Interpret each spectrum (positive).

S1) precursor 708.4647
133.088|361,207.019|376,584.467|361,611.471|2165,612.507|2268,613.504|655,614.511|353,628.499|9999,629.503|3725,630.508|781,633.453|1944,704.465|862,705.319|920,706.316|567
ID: Tentative composition C34H71KNO11+. This ion alone may not settle the call. Eluted at 7.5 min.

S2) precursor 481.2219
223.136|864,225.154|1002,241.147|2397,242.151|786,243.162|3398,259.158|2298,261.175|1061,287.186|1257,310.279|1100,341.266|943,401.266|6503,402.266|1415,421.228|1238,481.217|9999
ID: Ion formula C20H42KO8S+; adduct and structure open. This ion alone may not settle the call. Eluted at 6.1 min.

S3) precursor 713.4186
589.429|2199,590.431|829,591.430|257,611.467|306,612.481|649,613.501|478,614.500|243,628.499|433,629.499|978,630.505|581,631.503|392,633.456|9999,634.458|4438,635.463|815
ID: [M+Na]+ of C32H66O13S; a weak lead is CCCCCCCCCCCCCCOCCOCCOCCOCCOCCOCCOCCOCCOCCOS(=O)(=O)O or something close to it. Estimated probability 0.64. Eluted at 7.5 min.
Annotated peaks: 589.429: C30H62NaO9+ (C2H4O4S lost); 633.456: C32H66NaO10+ (SO3 lost)
Chance of each structure for C32H66O13S [M+Na]+: CCCCCCCCCCCCCCOCCOCCOCCOCCOCCOCCOCCOCCOCCOS(=O)(=O)O (0.64); something else (0.36)

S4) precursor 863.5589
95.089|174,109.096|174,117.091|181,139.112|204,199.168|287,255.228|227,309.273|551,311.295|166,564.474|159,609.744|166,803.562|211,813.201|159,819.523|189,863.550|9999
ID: Likely formula C25H40O5 ([2M+Na]+, ion C50H80NaO10+). This ion alone may not settle the call. Estimated probability 0.83. Eluted at 8.3 min.
Annotated peaks: 117.091: C6H13O2+; 139.112: C9H15O+; 199.168: C12H23O2+; 255.228: C16H31O2+; 309.273: C18H38NaO2+; 311.295: C20H39O2+; 863.550: precursor

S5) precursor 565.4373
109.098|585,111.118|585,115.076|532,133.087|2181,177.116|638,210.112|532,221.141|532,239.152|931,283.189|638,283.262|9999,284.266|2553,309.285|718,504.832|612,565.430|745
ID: [M+H]+ of C30H60O9; a weak lead is CCCCCCCCCCCCCCCC(=O)OCCOCCOCCOCCOCCOCCOCCO or something close to it. Estimated probability 0.51. Eluted at 7.6 min.
Annotated peaks: 111.118: C8H15+; 115.076: C6H11O2+; 283.189: C16H27O4+; 283.262: C18H35O2+; 565.430: precursor
Chance of each structure for C30H60O9 [M+H]+: CCCCCCCCCCCCCCCC(=O)OCCOCCOCCOCCOCCOCCOCCO (0.51); CCCCCCCCC(CCCCCC)C(=O)OCCOCCOCCOCCOCCOCCOCCO (in silico) (0.03); something else (0.46)

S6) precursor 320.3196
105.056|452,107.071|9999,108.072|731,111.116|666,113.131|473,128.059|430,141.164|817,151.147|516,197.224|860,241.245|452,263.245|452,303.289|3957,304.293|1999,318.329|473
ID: Likely formula C18H38O3 ([M+NH4]+, ion C18H42NO3+). Estimated probability 0.82. Eluted at 7.4 min.
Annotated peaks: 107.071: C4H11O3+; 111.116: C8H15+; 113.131: C8H17+; 141.164: C10H21+ (C8H21NO3 lost); 151.147: C11H19+ (C7H23NO3 lost); 303.289: C18H39O3+ (NH3 lost)
Chance of each structure for C18H38O3 [M+NH4]+: 2-(2-tetradecoxyethoxy)ethanol, CCCCCCCCCCCCCCOCCOCCO (0.43); something else (0.57)

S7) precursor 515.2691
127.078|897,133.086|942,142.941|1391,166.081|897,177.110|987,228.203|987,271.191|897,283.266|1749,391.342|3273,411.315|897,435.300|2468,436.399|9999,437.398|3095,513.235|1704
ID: Tentative composition C35H35N2O2+. This ion alone may not settle the call. Some main peaks are unassigned, so the spectrum may be mixed. Eluted at 7.1 min.

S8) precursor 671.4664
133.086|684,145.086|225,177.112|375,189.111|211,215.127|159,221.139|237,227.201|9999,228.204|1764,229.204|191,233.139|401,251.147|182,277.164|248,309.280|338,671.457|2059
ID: Tentative composition C33H67O13+. Estimated probability 0.50. Eluted at 5.9 min.
Annotated peaks: 227.201: C14H27O2+; 233.139: C11H21O5+; 671.457: precursor

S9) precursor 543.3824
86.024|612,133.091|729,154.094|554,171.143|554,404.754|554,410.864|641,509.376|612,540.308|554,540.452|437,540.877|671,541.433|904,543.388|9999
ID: Tentative composition C28H56NaO8+. This ion alone may not settle the call. Eluted at 7.6 min.

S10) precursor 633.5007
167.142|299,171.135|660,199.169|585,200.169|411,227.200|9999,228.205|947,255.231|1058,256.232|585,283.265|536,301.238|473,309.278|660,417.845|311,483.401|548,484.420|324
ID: Tentative composition C34H69N2O8+. This ion alone may not settle the call. Estimated probability 0.64. Eluted at 9.0 min.
Annotated peaks: 199.169: C12H23O2+; 227.200: C14H27O2+; 255.231: C16H31O2+; 309.278: C20H37O2+; 483.401: C29H55O5+ (C5H14N2O3 lost)

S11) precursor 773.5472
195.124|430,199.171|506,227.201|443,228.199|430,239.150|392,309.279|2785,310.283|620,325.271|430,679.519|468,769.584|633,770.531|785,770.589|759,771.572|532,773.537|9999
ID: Tentative composition C44H78NaO9+. This ion alone may not settle the call. Eluted at 8.6 min.

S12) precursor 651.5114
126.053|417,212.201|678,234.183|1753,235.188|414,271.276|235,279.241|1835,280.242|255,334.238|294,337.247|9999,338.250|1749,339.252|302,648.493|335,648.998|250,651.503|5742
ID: Tentative composition C34H68N4NaO6+. Likely class: Carboxylic acids and derivatives. Estimated probability 0.76. Eluted at 3.9 min.
Annotated peaks: 212.201: C13H26NO+; 651.503: precursor

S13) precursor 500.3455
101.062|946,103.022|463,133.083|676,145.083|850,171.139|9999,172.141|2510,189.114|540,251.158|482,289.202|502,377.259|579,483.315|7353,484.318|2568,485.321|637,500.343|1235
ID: Tentative composition C23H50NO10+. Eluted at 4.6 min.

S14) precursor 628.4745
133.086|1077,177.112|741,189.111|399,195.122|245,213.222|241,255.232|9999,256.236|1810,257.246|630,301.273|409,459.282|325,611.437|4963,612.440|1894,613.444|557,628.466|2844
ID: Tentative composition C32H67O11+. What was isolated is the M+1 isotope of that ion. Estimated probability 0.51. Eluted at 6.6 min.

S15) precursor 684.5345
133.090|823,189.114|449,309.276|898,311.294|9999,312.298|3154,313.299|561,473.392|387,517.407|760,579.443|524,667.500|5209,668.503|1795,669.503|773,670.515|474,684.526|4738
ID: Tentative composition C36H75O11+. What was isolated is the M+1 isotope of that ion. Estimated probability 0.56. Eluted at 7.8 min.

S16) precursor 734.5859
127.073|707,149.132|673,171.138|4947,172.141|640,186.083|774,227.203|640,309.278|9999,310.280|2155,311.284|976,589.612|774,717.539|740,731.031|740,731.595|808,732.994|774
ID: Likely formula C40H76O10 ([M+NH4]+, ion C40H80NO10+). Estimated probability 0.73. Eluted at 9.3 min.
Annotated peaks: 127.073: C7H11O2+; 149.132: C11H17+; 171.138: C10H19O2+; 309.278: C20H37O2+; 717.539: C40H77O10+ (NH3 lost)
Chance of each structure for C40H76O10 [M+NH4]+: CCCCCCCCC=CCCCCCCCC(=O)OCCOCCOCCOCCOCCOCCOCCOC(=O)CCCCCCC (in silico) (0.19); something else (0.81)

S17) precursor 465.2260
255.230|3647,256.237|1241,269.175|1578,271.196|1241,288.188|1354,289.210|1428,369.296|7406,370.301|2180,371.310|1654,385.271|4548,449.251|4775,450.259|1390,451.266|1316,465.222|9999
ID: Ion formula C20H42KO7S+; adduct and structure open. This ion alone may not settle the call. Eluted at 7.0 min.

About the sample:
Organism or sample type: Homo sapiens
Instrument: maXis
Run details: material: skin swab
Data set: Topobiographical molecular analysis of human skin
